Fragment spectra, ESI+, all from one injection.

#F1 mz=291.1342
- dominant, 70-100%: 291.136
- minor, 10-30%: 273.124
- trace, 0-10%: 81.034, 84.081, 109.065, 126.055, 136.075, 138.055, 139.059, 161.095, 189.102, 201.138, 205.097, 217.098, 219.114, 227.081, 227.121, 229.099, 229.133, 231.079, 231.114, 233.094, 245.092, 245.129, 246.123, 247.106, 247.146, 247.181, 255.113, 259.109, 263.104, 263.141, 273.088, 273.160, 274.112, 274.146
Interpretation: Losses from the precursor: H2O to 273.124, 2 H2O to 255.113, CH2O2 to 245.129, C2H4O2 to 231.114. Low-mass fragments fit 138.055 C7H8NO2+. No confident formula. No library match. Elutes at 2.5 min.

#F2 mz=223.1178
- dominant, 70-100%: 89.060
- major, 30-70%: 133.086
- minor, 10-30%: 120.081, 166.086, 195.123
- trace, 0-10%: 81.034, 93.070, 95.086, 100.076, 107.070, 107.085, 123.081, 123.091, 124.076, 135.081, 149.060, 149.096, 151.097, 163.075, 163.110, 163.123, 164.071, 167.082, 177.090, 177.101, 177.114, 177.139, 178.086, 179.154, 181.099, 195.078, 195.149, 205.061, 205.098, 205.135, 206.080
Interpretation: Losses from the precursor: CO to 195.123. Ranked ion formulas (unconfirmed): C9H19O6+, score 0.67. The first would be C9H18O6 as [M+H]+. Assuming C9H19O6+: peaks explained: 195.123 C8H19O5+, 151.097 C6H15O4+, 133.086 C6H13O3+, 107.070 C4H11O3+, 89.060 C4H9O2+. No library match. Elutes at 2.7 min.

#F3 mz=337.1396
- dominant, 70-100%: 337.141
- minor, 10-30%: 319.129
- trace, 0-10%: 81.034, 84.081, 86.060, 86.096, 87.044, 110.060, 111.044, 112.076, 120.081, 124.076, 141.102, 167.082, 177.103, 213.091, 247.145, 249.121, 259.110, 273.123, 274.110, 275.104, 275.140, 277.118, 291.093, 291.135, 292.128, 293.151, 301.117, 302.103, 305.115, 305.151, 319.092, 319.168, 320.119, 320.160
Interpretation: Ion C16H21N2O6+, likely [M+H]+ of C16H20N2O6; structure open. Elutes at 2.6 min.

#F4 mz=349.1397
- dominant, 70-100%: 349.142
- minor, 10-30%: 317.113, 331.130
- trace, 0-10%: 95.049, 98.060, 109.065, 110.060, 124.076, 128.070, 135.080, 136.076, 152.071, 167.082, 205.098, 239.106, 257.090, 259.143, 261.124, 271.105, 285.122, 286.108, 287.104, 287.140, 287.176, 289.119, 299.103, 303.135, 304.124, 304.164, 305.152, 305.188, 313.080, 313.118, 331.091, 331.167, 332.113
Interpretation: Losses from the precursor: CH4O to 317.113, 2 H2O to 313.118, CH2O2 to 303.135, C2H4O2 to 289.119. Low-mass fragments fit 167.082 C8H11N2O2+, 135.080 C9H11O+, 124.076 C7H10NO+, 110.060 C6H8NO+, 109.065 C7H9O+, 95.049 C6H7O+. Ranked ion formulas (unconfirmed): C15H23ClN4NaO2+, score 0.11. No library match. Elutes at 2.7 min.

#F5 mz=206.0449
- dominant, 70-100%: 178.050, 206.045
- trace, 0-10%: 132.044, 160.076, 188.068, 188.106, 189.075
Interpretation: [M+H]+ of C10H7NO4; best candidate, uncertain: xanthurenic acid, O=C(O)c1cc(O)c2cccc(O)c2n1. Likely class: Quinolines and derivatives. (p = 0.58). Elutes at 2.7 min.
Structure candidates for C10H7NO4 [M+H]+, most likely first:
xanthurenic acid, O=C(O)c1cc(O)c2cccc(O)c2n1: 58%
6-hydroxykynurenic acid, O=C(O)c1cc(=O)c2cc(O)ccc2[nH]1: 5%
other: 37%
Assigned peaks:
132.044 C8H6NO+ (loss of C2H2O3)
178.050 C9H8NO3+ (loss of CO)
206.045 C10H8NO4+ (precursor)

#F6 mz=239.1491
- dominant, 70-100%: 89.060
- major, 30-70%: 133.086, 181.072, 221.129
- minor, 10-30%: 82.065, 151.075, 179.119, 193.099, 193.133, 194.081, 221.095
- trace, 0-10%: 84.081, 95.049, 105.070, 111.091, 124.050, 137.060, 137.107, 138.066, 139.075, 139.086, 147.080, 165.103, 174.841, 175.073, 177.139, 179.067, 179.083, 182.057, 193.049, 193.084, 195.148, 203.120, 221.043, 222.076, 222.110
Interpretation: Tentatively pentaethylene glycol, OCCOCCOCCOCCOCCO or a related isomer (C10H22O6, [M+H]+). Elutes at 2.6 min.

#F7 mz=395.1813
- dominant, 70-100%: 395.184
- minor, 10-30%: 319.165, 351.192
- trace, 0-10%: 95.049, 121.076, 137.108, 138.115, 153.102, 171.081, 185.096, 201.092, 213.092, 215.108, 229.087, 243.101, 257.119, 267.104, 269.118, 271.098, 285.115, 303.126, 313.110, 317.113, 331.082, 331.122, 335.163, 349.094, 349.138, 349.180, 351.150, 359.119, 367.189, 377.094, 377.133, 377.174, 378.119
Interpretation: Losses from the precursor: CO2 to 351.192. Ranked ion formulas (unconfirmed): C19H27N2O7+, score 0.77. The first would be C19H26N2O7 as [M+H]+. Assuming C19H27N2O7+: fragments: 351.192 C18H27N2O5+, 319.165 C17H23N2O4+, 243.101 C15H15O3+, 185.096 C13H13O+, 171.081 C12H11O+, 153.102 C8H13N2O+, 121.076 C7H9N2+. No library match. Elutes at 2.7 min.

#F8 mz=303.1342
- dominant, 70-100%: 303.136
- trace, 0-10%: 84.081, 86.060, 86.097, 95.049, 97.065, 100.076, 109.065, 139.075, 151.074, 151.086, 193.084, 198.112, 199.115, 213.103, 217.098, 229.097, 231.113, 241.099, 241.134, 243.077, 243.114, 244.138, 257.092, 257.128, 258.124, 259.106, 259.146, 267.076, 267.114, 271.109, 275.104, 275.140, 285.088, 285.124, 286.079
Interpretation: Losses from the precursor: H2O to 285.124, C2H4 to 275.104, CH2O2 to 257.128, C2H6O to 257.092. Low-mass fragments fit 151.086 C8H11N2O+, 139.075 C8H11O2+, 109.065 C7H9O+, 100.076 C5H10NO+, 97.065 C6H9O+, 95.049 C6H7O+, 86.097 C5H12N+, 86.060 C4H8NO+, 84.081 C5H10N+. No confident formula. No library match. Elutes at 2.6 min.

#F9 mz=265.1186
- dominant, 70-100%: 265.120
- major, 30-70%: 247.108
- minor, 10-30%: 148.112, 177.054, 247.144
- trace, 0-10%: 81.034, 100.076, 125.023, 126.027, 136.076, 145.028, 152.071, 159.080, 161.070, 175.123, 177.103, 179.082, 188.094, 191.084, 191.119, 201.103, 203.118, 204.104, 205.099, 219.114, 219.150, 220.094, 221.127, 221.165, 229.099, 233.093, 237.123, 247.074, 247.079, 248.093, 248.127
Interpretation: Ion C13H17N2O4+, likely [M+H]+ of C13H16N2O4; structure open. (p = 0.79). Elutes at 2.7 min.
Assigned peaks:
81.034 C5H5O+
100.076 C5H10NO+
125.023 C6H5O3+
136.076 C8H10NO+
145.028 C9H5O2+
148.112 C10H14N+
152.071 C8H10NO2+
159.080 C11H11O+
175.123 C11H15N2+ (loss of C2H2O4)
177.054 C10H9O3+ (loss of C3H8N2O)
177.103 C10H13N2O+ (loss of C3H4O3)
179.082 C9H11N2O2+ (loss of C4H6O2)
201.103 C12H13N2O+ (loss of CH2O2 + H2O)
203.118 C12H15N2O+ (loss of CH2O3)
233.093 C12H13N2O3+ (loss of CH4O)
237.123 C12H17N2O3+ (loss of CO)
247.108 C13H15N2O3+ (loss of H2O)
265.120 C13H17N2O4+ (precursor)

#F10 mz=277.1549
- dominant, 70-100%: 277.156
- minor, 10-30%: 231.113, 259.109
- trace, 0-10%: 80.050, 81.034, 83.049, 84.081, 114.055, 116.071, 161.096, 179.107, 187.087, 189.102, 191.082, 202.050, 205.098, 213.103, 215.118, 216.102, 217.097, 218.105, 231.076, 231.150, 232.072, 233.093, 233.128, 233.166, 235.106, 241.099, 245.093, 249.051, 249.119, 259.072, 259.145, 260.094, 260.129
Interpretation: Ion formula probably C15H21N2O3+. Another ion of the same compound would help confirm this. (p = 0.66). Elutes at 2.7 min.
Assigned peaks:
80.050 C5H6N+
81.034 C5H5O+
83.049 C5H7O+
84.081 C5H10N+
114.055 C5H8NO2+
116.071 C5H10NO2+
161.096 C11H13O+
179.107 C11H15O2+ (loss of C4H6N2O)
187.087 C11H11N2O+ (loss of C4H10O2)
189.102 C11H13N2O+ (loss of C4H8O2)
191.082 C10H11N2O2+ (loss of C5H10O)
205.098 C11H13N2O2+ (loss of C4H8O)
213.103 C13H13N2O+ (loss of C2H8O2)
215.118 C13H15N2O+ (loss of C2H6O2)
216.102 C13H14NO2+ (loss of C2H7NO)
217.097 C12H13N2O2+ (loss of C3H8O)
218.105 C12H14N2O2+•
231.113 C13H15N2O2+ (loss of C2H6O)
231.150 C14H19N2O+ (loss of CH2O2)
233.093 C12H13N2O3+ (loss of C3H8)
233.128 C13H17N2O2+ (loss of C2H4O)
259.145 C15H19N2O2+ (loss of H2O)
260.129 C15H18NO3+ (loss of NH3)
277.156 C15H21N2O3+ (precursor)

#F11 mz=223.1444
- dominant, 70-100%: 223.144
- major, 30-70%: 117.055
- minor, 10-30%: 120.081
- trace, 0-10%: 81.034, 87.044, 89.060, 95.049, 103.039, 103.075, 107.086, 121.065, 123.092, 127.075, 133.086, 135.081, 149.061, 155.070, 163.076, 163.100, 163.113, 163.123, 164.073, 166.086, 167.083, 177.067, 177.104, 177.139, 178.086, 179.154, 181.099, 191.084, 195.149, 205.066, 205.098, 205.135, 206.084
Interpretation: Ion formula C12H19N2O2+; adduct and structure open. A better scan would help confirm this. Elutes at 2.8 min.

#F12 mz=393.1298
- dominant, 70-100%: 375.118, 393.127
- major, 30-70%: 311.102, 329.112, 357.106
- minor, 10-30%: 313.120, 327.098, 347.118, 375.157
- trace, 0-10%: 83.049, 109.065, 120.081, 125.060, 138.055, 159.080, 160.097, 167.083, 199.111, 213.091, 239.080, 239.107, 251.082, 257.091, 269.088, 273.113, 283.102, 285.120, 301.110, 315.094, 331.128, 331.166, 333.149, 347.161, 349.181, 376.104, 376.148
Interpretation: Losses from the precursor: H2O to 375.118. Low-mass fragments fit 160.097 C7H14NO3+, 138.055 C7H8NO2+, 125.060 C7H9O2+, 120.081 C8H10N+, 109.065 C7H9O+, 83.049 C5H7O+. No confident formula. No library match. Elutes at 2.7 min.

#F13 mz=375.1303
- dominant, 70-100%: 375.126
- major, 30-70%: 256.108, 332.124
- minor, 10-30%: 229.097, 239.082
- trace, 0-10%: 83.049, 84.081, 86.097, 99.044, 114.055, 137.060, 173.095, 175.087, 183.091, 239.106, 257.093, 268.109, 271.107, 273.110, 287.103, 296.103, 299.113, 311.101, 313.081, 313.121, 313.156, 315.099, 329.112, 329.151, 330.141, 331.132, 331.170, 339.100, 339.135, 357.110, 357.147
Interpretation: Losses from the precursor: HNCO to 332.124. Ranked ion formulas (unconfirmed): C17H19N4O6+, score 0.44. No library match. Elutes at 2.7 min.

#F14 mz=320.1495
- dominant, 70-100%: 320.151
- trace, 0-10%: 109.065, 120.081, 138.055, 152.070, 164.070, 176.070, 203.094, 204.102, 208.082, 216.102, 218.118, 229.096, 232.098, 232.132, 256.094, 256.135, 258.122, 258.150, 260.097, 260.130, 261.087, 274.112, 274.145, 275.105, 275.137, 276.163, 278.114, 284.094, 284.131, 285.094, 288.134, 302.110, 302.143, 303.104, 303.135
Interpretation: Ion C17H22NO5+, likely [M+H]+ of C17H21NO5; structure open. Elutes at 2.6 min.

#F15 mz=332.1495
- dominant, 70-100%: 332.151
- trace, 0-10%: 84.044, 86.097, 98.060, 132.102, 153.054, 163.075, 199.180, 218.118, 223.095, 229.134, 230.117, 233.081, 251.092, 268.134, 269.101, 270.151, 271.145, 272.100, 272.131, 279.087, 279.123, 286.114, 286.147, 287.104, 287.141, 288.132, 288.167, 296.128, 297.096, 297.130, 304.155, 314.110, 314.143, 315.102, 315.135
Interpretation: Losses from the precursor: CO to 304.155, 2 H2O to 296.128, CH2O2 + H2O to 268.134. Low-mass fragments fit 153.054 C8H9O3+, 132.102 C6H14NO2+, 98.060 C5H8NO+, 86.097 C5H12N+, 84.044 C4H6NO+. No confident formula. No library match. Elutes at 2.8 min.

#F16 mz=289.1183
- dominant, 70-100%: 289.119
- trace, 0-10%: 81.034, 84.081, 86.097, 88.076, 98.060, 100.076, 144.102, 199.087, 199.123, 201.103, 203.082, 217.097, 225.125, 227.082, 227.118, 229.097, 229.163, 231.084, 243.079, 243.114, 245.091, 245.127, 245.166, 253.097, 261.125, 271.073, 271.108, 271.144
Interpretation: Ion C15H17N2O4+, likely [M+H]+ of C15H16N2O4; structure open. Elutes at 2.6 min.

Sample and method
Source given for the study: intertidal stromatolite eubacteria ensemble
Instrument: Q Exactive
Study design: Dissolved organic matter in water from an intertidal stromatolite barrage pool was profiled at ten flagged sites over two days. The data pair with extracts of stromatolite substrate cores from the same site. Site S9 is marine water.
Method: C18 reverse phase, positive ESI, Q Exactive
Site: S2
Material: pool water (dissolved organic matter)
Setting: stromatolite barrage pool
Extract: methanol (100%)
Title: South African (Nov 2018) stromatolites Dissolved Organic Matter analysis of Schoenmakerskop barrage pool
